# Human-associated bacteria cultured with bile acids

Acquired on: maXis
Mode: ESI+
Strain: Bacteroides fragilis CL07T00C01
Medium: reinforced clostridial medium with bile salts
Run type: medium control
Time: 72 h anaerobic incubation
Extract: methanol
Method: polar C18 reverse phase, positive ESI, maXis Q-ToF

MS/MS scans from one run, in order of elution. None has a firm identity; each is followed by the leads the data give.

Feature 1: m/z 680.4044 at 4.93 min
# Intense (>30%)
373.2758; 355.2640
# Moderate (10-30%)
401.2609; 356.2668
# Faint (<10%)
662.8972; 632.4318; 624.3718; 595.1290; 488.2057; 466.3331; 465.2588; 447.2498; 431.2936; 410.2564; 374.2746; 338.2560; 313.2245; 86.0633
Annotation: Tentative composition C36H58NO11+. A better scan would help confirm this. Confidence 0.77.
Peak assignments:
355.2640 C24H35O2+
466.3331 C30H44NO3+
624.3718 C33H54NO10+ loss of C3H4O

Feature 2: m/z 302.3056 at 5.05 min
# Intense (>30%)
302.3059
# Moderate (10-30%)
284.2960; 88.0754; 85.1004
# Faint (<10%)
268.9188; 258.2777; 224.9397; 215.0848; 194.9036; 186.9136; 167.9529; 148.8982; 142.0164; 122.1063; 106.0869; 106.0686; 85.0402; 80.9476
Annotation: The ion is C18H40NO2+.

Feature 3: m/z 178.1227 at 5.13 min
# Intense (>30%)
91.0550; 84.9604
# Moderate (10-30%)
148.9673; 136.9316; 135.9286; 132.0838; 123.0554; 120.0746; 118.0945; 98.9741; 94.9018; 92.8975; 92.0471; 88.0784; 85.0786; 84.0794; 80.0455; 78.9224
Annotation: The ion is C11H16NO+. Much of the strong signal is not assigned to this ion.

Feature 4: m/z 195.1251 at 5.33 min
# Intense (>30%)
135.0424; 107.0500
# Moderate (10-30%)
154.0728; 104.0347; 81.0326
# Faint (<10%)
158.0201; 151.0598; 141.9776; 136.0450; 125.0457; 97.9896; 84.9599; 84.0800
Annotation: Low-mass fragments fit 84.0800 C5H10N+.

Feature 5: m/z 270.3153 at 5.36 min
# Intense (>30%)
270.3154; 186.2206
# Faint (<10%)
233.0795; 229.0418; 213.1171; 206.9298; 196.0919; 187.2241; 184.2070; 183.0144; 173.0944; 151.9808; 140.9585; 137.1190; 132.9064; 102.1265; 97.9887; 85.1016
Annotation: The ion is C18H40N+. A better scan would help confirm this. Confidence 0.96.
Peak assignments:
85.1016 C6H13+
184.2070 C12H26N+ loss of C6H14
186.2206 C12H28N+ loss of C6H12
270.3154 C18H40N+ (precursor)

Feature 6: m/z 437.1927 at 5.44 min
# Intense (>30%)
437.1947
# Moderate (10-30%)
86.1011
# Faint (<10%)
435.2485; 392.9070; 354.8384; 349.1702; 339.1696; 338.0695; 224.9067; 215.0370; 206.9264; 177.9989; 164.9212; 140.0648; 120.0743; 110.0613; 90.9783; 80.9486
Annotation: Tentative composition C24H30NaO6+. A better scan would help confirm this.

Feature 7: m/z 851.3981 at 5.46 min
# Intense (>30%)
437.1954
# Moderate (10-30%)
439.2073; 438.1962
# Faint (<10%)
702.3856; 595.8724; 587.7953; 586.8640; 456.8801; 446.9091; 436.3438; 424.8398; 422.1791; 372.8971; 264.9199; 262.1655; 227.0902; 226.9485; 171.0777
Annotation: Tentative composition C48H60NaO12+. A better scan would help confirm this. Confidence 0.71.

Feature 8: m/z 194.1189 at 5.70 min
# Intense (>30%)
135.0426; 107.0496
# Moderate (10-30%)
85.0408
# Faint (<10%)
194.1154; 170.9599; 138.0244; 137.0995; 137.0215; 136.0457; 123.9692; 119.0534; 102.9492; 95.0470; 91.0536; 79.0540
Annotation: Tentative composition C11H16NO2+. A better scan would help confirm this.
